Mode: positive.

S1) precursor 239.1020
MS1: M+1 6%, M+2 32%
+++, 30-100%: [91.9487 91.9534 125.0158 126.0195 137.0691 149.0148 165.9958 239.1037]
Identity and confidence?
Composition C13H17ClNO+; not identified further. The selected precursor is its M+1 isotope peak. Elutes at 1919 s. Collision energy 53.

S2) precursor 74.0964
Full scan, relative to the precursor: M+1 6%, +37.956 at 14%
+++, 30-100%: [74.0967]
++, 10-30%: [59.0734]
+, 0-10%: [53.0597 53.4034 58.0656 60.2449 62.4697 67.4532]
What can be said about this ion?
Likely formula C4H11N ([M+H]+, ion C4H12N+). Elutes at 1925 s. Collision energy 53.

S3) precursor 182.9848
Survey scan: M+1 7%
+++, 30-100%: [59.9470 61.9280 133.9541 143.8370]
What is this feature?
Likely inorganic or metal-containing ion. Elutes at 1933 s. Collision energy 53.

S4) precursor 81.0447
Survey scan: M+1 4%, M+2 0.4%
+++, 30-100%: [54.0344 [C3H4N+ (loss of HCN)] 81.0449 [precursor]]
++, 10-30%: [53.9979]
+, 0-10%: [58.2489]
Identity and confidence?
Likely formula C4H4N2 ([M+H]+, ion C4H5N2+). Elutes at 1925 s. Collision energy 53.
Ranked candidates for C4H4N2 [M+H]+: Pyrimidine, c1cncnc1 29% | Pyridazine, c1ccnnc1 7% | Pyrazine, c1cnccn1 7% | other 57%

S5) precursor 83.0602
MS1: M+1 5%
+++, 30-100%: [56.0501 [C3H6N+ (loss of HCN)] 60.2863 66.2140]
Identity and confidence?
Likely formula C4H6N2 ([M+H]+, ion C4H7N2+). This scan alone may not settle the call. Elutes at 1936 s. Collision energy 53.
Ranked candidates for C4H6N2 [M+H]+: Fomepizole, Cc1cn[nH]c1 19% | 1-Methylimidazole, Cn1ccnc1 5% | other 76%

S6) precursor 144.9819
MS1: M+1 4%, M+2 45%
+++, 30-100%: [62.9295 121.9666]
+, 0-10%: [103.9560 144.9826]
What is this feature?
Likely inorganic or metal-containing ion. Elutes at 1932 s. Collision energy 53.

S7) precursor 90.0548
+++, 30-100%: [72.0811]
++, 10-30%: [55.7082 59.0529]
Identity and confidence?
Composition C3H8NO2+; not identified further. This scan alone may not settle the call. Much of the strong signal is not assigned to this ion. Elutes at 1929 s. Collision energy 53.

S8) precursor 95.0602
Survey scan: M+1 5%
+++, 30-100%: [54.0344 [C3H4N+ (loss of C2H3N)]]
+, 0-10%: [55.0420 64.9290]
Which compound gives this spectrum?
Composition C5H7N2+; not identified further. Elutes at 1936 s. Collision energy 53.

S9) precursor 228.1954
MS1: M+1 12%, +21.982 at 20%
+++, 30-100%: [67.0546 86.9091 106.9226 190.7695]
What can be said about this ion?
Composition C13H26NO2+; not identified further. Much of the strong signal is not assigned to this ion. Elutes at 1930 s. Collision energy 53.

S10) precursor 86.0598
+++, 30-100%: [56.0500 [C3H6N+ (loss of CH2O)] 58.0656 [C3H8N+ (loss of CO)] 71.0732 86.0604 [precursor]]
+, 0-10%: [57.0579 69.0702]
Annotation?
Likely formula C4H7NO ([M+H]+, ion C4H8NO+). Elutes at 1932 s. Collision energy 53.
Ranked candidates for C4H7NO [M+H]+: 2-Pyrrolidinone, OC1=NCCC1 13% | 1-(aziridin-1-yl)ethanone, CC(=O)N1CC1 4% | other 83%

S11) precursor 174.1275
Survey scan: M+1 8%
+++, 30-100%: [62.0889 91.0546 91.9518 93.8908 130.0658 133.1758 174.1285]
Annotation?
Likely formula C12H15N ([M+H]+, ion C12H16N+). Elutes at 1922 s. Collision energy 53.

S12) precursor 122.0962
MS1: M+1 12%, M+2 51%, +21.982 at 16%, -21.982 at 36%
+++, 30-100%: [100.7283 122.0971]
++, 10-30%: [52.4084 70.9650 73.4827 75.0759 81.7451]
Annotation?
Tentative composition C8H12N+. This scan alone may not settle the call. Much of the strong signal is not assigned to this ion. Elutes at 1933 s. Collision energy 53.

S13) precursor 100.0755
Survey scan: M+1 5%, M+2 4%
+++, 30-100%: [60.0449 [C2H6NO+ (loss of C3H4)]]
++, 10-30%: [51.5952 59.0325 73.1391 86.2268 97.8282]
+, 0-10%: [56.1392 56.1806 70.2006]
Identity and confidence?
Composition C5H10NO+; not identified further. Elutes at 1929 s. Collision energy 53.

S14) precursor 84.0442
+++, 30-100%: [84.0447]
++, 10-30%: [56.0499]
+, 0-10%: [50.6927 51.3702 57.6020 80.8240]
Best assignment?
Composition C4H6NO+; not identified further. This scan alone may not settle the call. The spectrum may be mixed. Elutes at 1926 s. Collision energy 53.

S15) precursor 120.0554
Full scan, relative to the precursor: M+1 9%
+++, 30-100%: [52.0186 [C3H2N+ (loss of C3H4N2)] 91.9540]
Identity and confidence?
Tentative composition C6H6N3+. Elutes at 1929 s. Collision energy 53.

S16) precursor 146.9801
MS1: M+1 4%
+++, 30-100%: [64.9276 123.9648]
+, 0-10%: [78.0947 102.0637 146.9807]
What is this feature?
Likely inorganic or metal-containing ion. Elutes at 1925 s. Collision energy 53.

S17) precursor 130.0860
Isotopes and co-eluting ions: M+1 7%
+++, 30-100%: [71.0127 [C3H3O2+ (loss of C3H9N)] 84.0812 [C5H10N+ (loss of CH2O2)] 97.0201 107.1328]
Identity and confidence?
Likely formula C6H11NO2 ([M+H]+, ion C6H12NO2+). Likely class: Carboxylic acids and derivatives. Elutes at 1932 s. Collision energy 53.
Ranked candidates for C6H11NO2 [M+H]+: Pipecolic acid, O=C(O)C1CCCCN1 11% | cycloleucine, NC1(C(=O)O)CCCC1 4% | other 85%

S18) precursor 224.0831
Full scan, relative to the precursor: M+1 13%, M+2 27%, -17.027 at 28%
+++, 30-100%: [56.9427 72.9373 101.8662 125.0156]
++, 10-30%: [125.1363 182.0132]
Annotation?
Tentative composition C12H15ClNO+. Much of the strong signal is not assigned to this ion. Elutes at 1918 s. Collision energy 53.

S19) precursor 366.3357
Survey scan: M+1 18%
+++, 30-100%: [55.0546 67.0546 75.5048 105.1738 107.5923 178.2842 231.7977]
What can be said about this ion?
Composition C23H44NO2+; not identified further. Much of the strong signal is not assigned to this ion. Elutes at 1933 s. Collision energy 53.

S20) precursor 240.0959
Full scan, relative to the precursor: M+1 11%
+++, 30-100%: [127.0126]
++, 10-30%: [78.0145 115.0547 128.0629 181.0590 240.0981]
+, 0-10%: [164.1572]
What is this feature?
Composition C13H17ClNO+; not identified further. The selected precursor is its M+2 isotope peak. Elutes at 1922 s. Collision energy 53.

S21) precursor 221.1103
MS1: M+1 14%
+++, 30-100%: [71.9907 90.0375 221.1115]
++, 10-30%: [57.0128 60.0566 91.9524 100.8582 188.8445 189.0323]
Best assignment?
Tentatively Xylazine, Cc1cccc(C)c1NC1=NCCCS1 (C12H16N2S, [M+H]+). Elutes at 1926 s. Collision energy 53.

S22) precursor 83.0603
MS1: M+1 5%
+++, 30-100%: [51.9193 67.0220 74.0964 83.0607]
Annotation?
Tentative composition C4H7N2+. Much of the strong signal is not assigned to this ion. Elutes at 1929 s. Collision energy 53.

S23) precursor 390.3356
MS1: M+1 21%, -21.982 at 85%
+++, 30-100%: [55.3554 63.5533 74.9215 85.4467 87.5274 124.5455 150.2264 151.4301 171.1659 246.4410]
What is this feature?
Tentative composition C25H44NO2+. This scan alone may not settle the call. Much of the strong signal is not assigned to this ion. Elutes at 1919 s. Collision energy 53.

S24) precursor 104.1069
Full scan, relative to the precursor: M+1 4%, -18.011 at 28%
+++, 30-100%: [58.0656 [C3H8N+ (loss of C2H6O)] 60.0813 [C3H10N+ (loss of C2H4O)] 104.1074 [precursor]]
+, 0-10%: [59.0734]
Which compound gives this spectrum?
Tentatively Choline, C[N+](C)(C)CCO (C5H14NO, [M]+). Likely class: Organonitrogen compounds. Elutes at 1929 s. Collision energy 53.
Ranked candidates for C5H14NO [M]+: Choline, C[N+](C)(C)CCO 67% | other 33%

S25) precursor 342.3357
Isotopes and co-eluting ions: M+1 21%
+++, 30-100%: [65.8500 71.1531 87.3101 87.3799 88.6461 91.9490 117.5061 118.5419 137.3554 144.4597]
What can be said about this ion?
Composition C21H44NO2+; not identified further. This scan alone may not settle the call. Much of the strong signal is not assigned to this ion. Elutes at 1919 s. Collision energy 53.

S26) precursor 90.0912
+++, 30-100%: [72.0812 [C4H10N+ (loss of H2O)] 90.0915 [precursor]]
++, 10-30%: [53.1206 57.4225 77.5043 82.3315 86.9157]
Identity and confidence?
Likely formula C4H11NO ([M+H]+, ion C4H12NO+). This scan alone may not settle the call. The spectrum may be mixed. Elutes at 1922 s. Collision energy 53.
Ranked candidates for C4H11NO [M+H]+: Dimethylethanolamine, CN(C)CCO 37% | 2-(ethylamino)ethanol, CCNCCO 8% | propan-2-yloxymethanamine, CC(C)OCN 4% | other 51%

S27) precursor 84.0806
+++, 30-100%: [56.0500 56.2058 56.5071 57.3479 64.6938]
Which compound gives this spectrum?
Composition C5H10N+; not identified further. This scan alone may not settle the call. The spectrum may be mixed. Elutes at 1918 s. Collision energy 53.

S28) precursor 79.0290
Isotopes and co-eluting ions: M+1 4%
+++, 30-100%: [52.0187 [C3H2N+ (loss of HCN)]]
++, 10-30%: [51.2769 65.5116 67.1281 72.6915]
+, 0-10%: [63.1443]
What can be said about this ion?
Likely formula C4H2N2 ([M+H]+, ion C4H3N2+). This scan alone may not settle the call. Elutes at 1926 s. Collision energy 53.
Ranked candidates for C4H2N2 [M+H]+: fumaronitrile, N#CC=CC#N 37% | other 63%

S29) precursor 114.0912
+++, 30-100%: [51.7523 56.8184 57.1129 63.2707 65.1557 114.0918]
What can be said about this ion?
Tentative composition C6H12NO+. This scan alone may not settle the call. Much of the strong signal is not assigned to this ion. The spectrum may be mixed. Elutes at 1926 s. Collision energy 53.

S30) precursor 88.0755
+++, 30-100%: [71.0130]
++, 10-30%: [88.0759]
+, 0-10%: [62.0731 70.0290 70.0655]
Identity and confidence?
Tentative composition C4H10NO+. Much of the strong signal is not assigned to this ion. The spectrum may be mixed. Elutes at 1929 s. Collision energy 53.

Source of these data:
Sample origin: Rattus norvegicus
Mass spectrometer: Thermo Q Exactive Orbitrap
Sample metadata: dose: 15 mg/kg/day; time: 3 weeks treatment; material: serum; health: control (group housed); treatment: fluoxetine; chromatography: HILIC; SeQuant ZIC-HILIC (150 x 2.1mm,5um)
Data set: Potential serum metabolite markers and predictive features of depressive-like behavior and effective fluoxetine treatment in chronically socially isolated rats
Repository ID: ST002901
